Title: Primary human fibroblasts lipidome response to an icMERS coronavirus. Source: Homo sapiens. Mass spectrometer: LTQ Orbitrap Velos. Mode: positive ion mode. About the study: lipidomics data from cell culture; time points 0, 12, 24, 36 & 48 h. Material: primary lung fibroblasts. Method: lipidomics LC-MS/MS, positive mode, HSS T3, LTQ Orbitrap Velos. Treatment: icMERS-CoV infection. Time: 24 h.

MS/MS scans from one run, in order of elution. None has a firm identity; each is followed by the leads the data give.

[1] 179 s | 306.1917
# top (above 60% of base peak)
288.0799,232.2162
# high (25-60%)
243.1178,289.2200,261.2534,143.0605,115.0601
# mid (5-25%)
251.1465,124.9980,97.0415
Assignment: By mass alone: 143.0605 C9H7N2+. Formula: undetermined. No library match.

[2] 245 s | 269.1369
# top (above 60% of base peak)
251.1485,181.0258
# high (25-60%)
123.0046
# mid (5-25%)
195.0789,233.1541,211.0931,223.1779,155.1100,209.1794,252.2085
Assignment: The ion is C12H22NaO5+. A better scan would help confirm this. Much of the strong signal is not assigned to this ion.

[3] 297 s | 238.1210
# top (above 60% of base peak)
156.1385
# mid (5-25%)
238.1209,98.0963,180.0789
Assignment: By mass alone: 156.1385 C9H18NO+, 98.0963 C6H12N+. Formula candidates: C9H21NO4P+ (100% of fragment height). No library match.

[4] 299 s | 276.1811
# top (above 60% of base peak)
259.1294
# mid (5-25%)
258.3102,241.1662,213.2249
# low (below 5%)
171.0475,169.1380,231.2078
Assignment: Tentative composition C13H26NO5+. This ion alone may not settle the call. Much of the strong signal is not assigned to this ion.

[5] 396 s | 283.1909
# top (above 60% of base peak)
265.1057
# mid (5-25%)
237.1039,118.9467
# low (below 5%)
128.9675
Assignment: The ion is C16H27O4+. A better scan would help confirm this. Much of the strong signal is not assigned to this ion.

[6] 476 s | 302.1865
# top (above 60% of base peak)
302.1870 [C17H24N3O2+ precursor]
# mid (5-25%)
276.1796,275.1764 [C16H23N2O2+ (loss of HCN)],218.1295 [C12H16N3O+ (loss of C5H8O)]
# low (below 5%)
219.1331,228.1140 [C13H14N3O+ (loss of C4H10O)]
Assignment: Tentative composition C17H24N3O2+.
Structure candidates for C17H23N3O2 [M+H]+, most likely first: [C-]#[N+]C1=C(O)C(C)(C)C2CCc3cn(CCO)nc3C2(C)C1, p=0.12; other, p=0.88

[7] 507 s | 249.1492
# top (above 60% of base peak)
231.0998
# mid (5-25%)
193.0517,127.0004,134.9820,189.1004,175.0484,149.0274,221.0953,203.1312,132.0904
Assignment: The ion is C15H21O3+. A better scan would help confirm this. Much of the strong signal is not assigned to this ion.

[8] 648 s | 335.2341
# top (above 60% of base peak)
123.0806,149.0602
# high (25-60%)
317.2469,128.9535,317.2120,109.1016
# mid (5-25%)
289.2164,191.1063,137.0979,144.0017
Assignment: By mass alone: 123.0806 C8H11O+, 109.1016 C8H13+. Formula: undetermined. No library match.

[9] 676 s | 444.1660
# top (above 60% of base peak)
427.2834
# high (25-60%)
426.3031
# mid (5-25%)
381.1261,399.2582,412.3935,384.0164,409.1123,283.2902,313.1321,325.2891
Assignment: The ion is C23H26NO8+. A better scan would help confirm this. Much of the strong signal is not assigned to this ion.

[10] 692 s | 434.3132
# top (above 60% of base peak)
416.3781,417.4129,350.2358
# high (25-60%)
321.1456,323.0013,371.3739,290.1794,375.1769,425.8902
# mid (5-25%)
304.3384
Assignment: Formula: undetermined. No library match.

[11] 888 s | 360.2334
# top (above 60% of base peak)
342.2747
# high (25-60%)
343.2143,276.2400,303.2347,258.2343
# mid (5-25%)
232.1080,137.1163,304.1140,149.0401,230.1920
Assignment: Formula: undetermined. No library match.

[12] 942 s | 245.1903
# top (above 60% of base peak)
245.1904 [C17H25O+ precursor]
# mid (5-25%)
189.0916,175.1120 [C12H15O+ (loss of C5H10)],189.1277 [C13H17O+ (loss of C4H8)],135.0807 [C9H11O+],175.0757,203.1432 [C14H19O+ (loss of C3H6)],161.0969 [C11H13O+ (loss of C6H12)],123.1171 [C9H15+],128.9537
Assignment: The ion is C17H25O+.

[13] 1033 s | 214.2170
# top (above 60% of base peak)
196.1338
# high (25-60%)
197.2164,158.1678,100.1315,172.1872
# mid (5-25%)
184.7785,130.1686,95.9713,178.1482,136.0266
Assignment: Formula: undetermined. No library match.

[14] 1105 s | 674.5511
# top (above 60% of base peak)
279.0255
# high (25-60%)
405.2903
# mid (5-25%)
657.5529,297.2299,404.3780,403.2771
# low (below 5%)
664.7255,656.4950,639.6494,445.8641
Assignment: Formula candidates: C37H76N3O5S+ (54% of fragment height). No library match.

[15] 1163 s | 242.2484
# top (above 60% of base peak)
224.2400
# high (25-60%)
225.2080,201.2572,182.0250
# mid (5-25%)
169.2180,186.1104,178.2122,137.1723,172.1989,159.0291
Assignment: Tentative composition C15H32NO+.

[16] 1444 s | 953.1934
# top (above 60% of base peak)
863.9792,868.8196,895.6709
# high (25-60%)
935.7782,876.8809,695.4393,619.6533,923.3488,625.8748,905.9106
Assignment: Tentative composition C29H48N8O20P3S+. This ion alone may not settle the call. Much of the strong signal is not assigned to this ion.

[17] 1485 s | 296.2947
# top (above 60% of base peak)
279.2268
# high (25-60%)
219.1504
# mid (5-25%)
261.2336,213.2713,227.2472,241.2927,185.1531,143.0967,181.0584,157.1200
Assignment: The ion is C19H38NO+. A better scan would help confirm this. Much of the strong signal is not assigned to this ion.

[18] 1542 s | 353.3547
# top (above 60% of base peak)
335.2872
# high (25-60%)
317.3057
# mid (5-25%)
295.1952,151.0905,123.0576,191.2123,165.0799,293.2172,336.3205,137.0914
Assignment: Formula: undetermined. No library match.

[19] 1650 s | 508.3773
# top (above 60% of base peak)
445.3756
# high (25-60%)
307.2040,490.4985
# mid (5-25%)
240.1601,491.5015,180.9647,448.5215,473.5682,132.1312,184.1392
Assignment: Tentative composition C26H55NO6P+.

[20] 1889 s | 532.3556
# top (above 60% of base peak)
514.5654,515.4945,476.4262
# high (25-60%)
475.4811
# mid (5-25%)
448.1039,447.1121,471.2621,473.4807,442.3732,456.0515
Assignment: Tentative composition C31H51NO4P+. This ion alone may not settle the call. Much of the strong signal is not assigned to this ion.

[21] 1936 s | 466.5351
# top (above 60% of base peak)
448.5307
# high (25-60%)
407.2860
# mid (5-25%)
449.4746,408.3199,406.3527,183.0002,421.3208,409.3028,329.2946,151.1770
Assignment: Tentative composition C32H68N+. Much of the strong signal is not assigned to this ion.

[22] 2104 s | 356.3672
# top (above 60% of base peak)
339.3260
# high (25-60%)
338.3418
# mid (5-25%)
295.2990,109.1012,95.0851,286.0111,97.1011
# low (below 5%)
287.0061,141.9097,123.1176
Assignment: By mass alone: 109.1012 C8H13+, 97.1011 C7H13+, 95.0851 C7H11+. Formula: undetermined. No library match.

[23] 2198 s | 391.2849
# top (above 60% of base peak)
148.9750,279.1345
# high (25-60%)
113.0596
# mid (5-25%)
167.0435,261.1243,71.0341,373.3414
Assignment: Tentative composition C24H39O4+. Much of the strong signal is not assigned to this ion.

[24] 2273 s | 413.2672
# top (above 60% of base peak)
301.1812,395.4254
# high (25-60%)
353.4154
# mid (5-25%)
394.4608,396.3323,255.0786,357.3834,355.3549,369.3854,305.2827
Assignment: Tentative composition C24H38NaO4+. Much of the strong signal is not assigned to this ion.

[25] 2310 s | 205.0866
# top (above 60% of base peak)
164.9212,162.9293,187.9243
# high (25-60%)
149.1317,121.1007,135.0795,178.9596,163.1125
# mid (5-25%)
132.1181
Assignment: Tentative composition C12H13O3+. This spectrum alone may not be enough to confirm it.

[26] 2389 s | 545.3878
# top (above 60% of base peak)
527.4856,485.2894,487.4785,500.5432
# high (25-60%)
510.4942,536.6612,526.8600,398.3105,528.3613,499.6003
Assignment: Losses from the precursor: NH3 to 528.3613. Formula: undetermined. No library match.

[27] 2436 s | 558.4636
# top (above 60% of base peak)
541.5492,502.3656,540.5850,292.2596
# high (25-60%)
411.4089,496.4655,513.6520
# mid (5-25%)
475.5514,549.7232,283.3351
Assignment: The ion is C34H60N3O3+. A better scan would help confirm this.

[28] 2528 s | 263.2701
# top (above 60% of base peak)
132.1385 [C7H18NO+]
Assignment: Tentative composition C14H35N2O2+.

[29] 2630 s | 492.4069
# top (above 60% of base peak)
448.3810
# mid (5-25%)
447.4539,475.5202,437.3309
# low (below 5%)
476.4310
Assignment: Formula candidates: C30H54NO4+ (43% of fragment height). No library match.

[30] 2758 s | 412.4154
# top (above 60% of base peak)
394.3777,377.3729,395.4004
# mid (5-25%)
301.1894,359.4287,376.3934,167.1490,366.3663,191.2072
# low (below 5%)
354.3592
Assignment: Tentative composition C26H54NO2+.
